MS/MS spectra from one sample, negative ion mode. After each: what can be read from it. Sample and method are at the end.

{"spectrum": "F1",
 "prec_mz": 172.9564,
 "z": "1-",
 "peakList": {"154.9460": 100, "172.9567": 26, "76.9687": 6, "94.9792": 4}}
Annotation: Likely inorganic or metal-containing ion. A better scan would help confirm this. tR 1495 s.

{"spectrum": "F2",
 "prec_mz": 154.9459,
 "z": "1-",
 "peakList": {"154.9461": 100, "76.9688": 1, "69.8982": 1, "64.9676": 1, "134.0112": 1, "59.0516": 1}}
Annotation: Likely inorganic or metal-containing ion. tR 1425 s.

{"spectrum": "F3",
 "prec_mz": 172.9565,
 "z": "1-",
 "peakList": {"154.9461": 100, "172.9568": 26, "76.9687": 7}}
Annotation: Likely inorganic or metal-containing ion. A better scan would help confirm this. tR 1419 s.

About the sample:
Acquired on: Thermo Q Exactive Orbitrap
Run type: blank
Title: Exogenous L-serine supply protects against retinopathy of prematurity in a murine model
